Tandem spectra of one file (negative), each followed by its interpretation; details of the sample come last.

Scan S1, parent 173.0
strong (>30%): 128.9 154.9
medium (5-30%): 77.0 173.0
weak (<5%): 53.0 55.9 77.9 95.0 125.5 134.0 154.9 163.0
Likely inorganic or metal-containing ion. This scan alone may not settle the call. The spectrum may be mixed. It comes off at 145 s. Collision energy 57.

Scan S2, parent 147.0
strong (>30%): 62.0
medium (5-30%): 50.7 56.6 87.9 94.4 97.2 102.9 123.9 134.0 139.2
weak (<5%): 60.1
Likely inorganic or metal-containing ion. This scan alone may not settle the call. It comes off at 172 s. Collision energy 57.

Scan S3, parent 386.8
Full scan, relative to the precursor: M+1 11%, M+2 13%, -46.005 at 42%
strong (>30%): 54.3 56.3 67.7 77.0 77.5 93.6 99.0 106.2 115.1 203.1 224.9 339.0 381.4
Likely inorganic or metal-containing ion. This scan alone may not settle the call. It comes off at 147 s. Collision energy 57.

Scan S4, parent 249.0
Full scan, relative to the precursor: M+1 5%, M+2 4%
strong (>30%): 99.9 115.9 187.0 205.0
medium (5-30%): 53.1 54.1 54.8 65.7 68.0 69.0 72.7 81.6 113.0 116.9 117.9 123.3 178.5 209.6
Likely inorganic or metal-containing ion. This scan alone may not settle the call. It comes off at 169 s. Collision energy 57.

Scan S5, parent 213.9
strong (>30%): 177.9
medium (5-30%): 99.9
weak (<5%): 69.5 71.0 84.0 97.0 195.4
Likely inorganic or metal-containing ion. This scan alone may not settle the call. It comes off at 149 s. Collision energy 57.

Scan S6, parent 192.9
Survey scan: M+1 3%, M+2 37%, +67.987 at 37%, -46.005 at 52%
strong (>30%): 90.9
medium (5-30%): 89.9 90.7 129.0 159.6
Likely inorganic or metal-containing ion. This scan alone may not settle the call. It comes off at 183 s. Collision energy 57.

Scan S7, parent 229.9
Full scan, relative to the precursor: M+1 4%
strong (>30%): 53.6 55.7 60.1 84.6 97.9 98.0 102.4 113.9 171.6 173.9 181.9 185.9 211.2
Likely inorganic or metal-containing ion. This scan alone may not settle the call. It comes off at 148 s. Collision energy 57.

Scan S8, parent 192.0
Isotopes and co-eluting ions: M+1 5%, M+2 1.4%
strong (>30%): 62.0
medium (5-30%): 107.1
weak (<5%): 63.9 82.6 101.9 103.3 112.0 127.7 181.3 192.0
Likely inorganic or metal-containing ion. This scan alone may not settle the call. It comes off at 168 s. Collision energy 57.

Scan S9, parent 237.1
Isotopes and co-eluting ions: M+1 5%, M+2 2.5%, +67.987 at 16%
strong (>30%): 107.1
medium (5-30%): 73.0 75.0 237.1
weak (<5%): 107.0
Ion formula probably C10H13N4O3-. This ion alone may not settle the call. It comes off at 168 s. Collision energy 57.

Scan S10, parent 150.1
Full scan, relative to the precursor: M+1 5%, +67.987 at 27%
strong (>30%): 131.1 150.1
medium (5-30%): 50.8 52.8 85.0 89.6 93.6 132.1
Composition C9H12NO-; not identified further. This scan alone may not settle the call. It comes off at 167 s. Collision energy 57.

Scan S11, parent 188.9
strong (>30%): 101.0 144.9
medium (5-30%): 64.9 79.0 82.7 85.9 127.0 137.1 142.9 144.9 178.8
Likely inorganic or metal-containing ion. This scan alone may not settle the call. It comes off at 143 s. Collision energy 57.

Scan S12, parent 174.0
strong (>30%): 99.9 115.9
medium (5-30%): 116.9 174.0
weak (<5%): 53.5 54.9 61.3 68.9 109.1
Likely inorganic or metal-containing ion. This scan alone may not settle the call. The spectrum may be mixed. It comes off at 160 s. Collision energy 57.

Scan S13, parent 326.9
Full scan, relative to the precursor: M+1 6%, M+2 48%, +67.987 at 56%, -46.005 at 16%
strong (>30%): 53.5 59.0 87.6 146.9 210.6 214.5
Likely inorganic or metal-containing ion. This scan alone may not settle the call. It comes off at 159 s. Collision energy 57.

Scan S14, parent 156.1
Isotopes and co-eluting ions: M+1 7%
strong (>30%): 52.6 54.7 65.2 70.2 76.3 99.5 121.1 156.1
Ion formula probably C7H10NO3-. This ion alone may not settle the call. It comes off at 164 s. Collision energy 57.

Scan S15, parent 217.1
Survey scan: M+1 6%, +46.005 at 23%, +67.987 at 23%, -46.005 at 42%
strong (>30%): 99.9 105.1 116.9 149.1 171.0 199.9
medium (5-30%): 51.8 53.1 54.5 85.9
Ion formula probably C7H14NaO4S-. This ion alone may not settle the call. It comes off at 170 s. Collision energy 57.

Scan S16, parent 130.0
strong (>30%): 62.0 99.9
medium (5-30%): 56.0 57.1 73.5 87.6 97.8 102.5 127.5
Likely inorganic or metal-containing ion. This scan alone may not settle the call. The spectrum may be mixed. It comes off at 167 s. Collision energy 57.

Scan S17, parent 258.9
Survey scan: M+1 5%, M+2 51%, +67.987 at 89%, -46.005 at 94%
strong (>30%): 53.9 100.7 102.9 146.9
Likely inorganic or metal-containing ion. This scan alone may not settle the call. It comes off at 157 s. Collision energy 57.

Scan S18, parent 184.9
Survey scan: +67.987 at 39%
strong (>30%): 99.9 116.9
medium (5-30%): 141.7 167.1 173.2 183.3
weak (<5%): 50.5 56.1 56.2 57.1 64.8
Likely inorganic or metal-containing ion. This scan alone may not settle the call. It comes off at 154 s. Collision energy 57.

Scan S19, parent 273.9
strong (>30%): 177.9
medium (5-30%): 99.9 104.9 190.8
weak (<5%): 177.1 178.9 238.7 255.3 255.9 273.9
Likely inorganic or metal-containing ion. This scan alone may not settle the call. It comes off at 147 s. Collision energy 57.

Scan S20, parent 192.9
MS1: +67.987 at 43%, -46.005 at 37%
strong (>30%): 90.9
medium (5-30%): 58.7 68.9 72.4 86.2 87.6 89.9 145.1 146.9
Likely inorganic or metal-containing ion. This scan alone may not settle the call. It comes off at 156 s. Collision energy 57.

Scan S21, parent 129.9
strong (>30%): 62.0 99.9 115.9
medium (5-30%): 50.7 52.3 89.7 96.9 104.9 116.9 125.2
Likely inorganic or metal-containing ion. This scan alone may not settle the call. The spectrum may be mixed. It comes off at 159 s. Collision energy 57.

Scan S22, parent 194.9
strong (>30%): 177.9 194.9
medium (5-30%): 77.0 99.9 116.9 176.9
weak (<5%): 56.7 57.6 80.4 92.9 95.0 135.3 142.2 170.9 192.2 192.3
Likely inorganic or metal-containing ion. This scan alone may not settle the call. It comes off at 153 s. Collision energy 57.

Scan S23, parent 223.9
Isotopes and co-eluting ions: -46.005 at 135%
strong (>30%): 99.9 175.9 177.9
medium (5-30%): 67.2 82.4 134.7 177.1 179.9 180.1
Likely inorganic or metal-containing ion. This scan alone may not settle the call. It comes off at 150 s. Collision energy 57.

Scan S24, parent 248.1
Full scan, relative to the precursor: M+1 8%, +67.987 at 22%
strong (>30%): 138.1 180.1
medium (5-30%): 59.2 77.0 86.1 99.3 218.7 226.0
Ion formula probably C8H18N5O4-. This ion alone may not settle the call. It comes off at 177 s. Collision energy 57.

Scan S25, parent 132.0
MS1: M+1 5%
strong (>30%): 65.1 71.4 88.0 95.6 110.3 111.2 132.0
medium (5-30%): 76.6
Composition C4H6NO4-; not identified further. This scan alone may not settle the call. It comes off at 174 s. Collision energy 57.

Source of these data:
Mass spectrometer: Thermo Q Exactive HF hybrid Orbitrap
Sample: run type: blank
Data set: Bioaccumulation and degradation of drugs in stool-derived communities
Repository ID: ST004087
